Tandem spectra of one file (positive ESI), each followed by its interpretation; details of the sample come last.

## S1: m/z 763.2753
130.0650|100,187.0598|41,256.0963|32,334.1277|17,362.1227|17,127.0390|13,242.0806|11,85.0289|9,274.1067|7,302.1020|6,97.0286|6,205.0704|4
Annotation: Small ions: 130.0650 C9H8N+, 97.0286 C5H5O2+, 85.0289 C4H5O2+. Possible markers: 130.0650 (indole methylene). Elutes at 4.4 min.

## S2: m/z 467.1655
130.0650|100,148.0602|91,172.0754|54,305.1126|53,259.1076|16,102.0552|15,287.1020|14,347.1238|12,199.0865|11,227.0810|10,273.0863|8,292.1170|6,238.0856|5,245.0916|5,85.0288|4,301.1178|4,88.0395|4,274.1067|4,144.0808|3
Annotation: [M+H]+ of C21H26N2O10; a weak lead is COC(=O)CC(NC(=O)Cc1cn(C2OC(CO)C(O)C(O)C2O)c2ccccc12)C(=O)O or something close to it. Class: Nucleoside and nucleotide analogues. Elutes at 4.0 min.
Fragment ions: 347.1238 C17H19N2O6+ (loss of C4H8O4) | 305.1126 C15H17N2O5+ (loss of C6H10O5) | 292.1170 C15H18NO5+ (loss of C6H9NO5) | 287.1020 C15H15N2O4+ (loss of C6H12O6) | 273.0863 C14H13N2O4+ (loss of C7H14O6) | 259.1076 C14H15N2O3+ | 245.0916 C13H13N2O3+ | 238.0856 C15H12NO2+ | 227.0810 C13H11N2O2+ | 199.0865 C12H11N2O+ | 172.0754 C11H10NO+ | 148.0602 C5H10NO4+ | 130.0650 C9H8N+ | 102.0552 C4H8NO2+ | 85.0288 C4H5O2+
Ranked candidates for C21H26N2O10 [M+H]+: COC(=O)CC(NC(=O)Cc1cn(C2OC(CO)C(O)C(O)C2O)c2ccccc12)C(=O)O, p=14% | COC(=O)C(CC(=O)O)NC(=O)Cc1cn(C2OC(CO)C(O)C(O)C2O)c2ccccc12, p=5% | something else, p=81%

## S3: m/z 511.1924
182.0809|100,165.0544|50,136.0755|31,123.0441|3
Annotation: Formula candidates: C23H31N2O11+ (100% of fragment height). Elutes at 1.9 min.

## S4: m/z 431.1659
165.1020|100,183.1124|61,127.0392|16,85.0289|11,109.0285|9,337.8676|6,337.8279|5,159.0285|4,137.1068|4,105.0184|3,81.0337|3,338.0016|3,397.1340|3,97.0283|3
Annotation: Best ion formula, uncertain: C18H27N2O10+. Elutes at 5.2 min.
Fragment ions: 183.1124 C9H15N2O2+ | 165.1020 C9H13N2O+ | 159.0285 C6H7O5+ | 127.0392 C6H7O3+ | 109.0285 C6H5O2+ | 85.0289 C4H5O2+

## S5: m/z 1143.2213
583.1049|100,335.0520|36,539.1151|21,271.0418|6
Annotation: Ion formula C52H48NaO28+; adduct and structure open. This ion alone may not settle the call. Some main peaks are unassigned, so the spectrum may be mixed. Elutes at 5.9 min.

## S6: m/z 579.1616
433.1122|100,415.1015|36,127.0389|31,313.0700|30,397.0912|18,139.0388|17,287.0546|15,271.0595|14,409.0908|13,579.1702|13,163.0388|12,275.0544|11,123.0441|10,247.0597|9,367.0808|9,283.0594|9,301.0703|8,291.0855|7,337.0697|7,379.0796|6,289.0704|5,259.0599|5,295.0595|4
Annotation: Small ions: 123.0441 C7H7O2+. Formula candidates: C27H32O12P+ (100% of fragment height). Elutes at 4.3 min.

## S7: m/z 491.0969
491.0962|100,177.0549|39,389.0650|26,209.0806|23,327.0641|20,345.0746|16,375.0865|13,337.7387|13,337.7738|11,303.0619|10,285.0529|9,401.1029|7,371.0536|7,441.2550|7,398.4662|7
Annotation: Formula candidates: C24H20NaO10+ (77% of fragment height). Elutes at 3.6 min.

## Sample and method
Organism: Ochna multiflora
Instrument: Orbitrap Fusion
Material: flower
Setting: botanical garden, adult live plants
Dataset: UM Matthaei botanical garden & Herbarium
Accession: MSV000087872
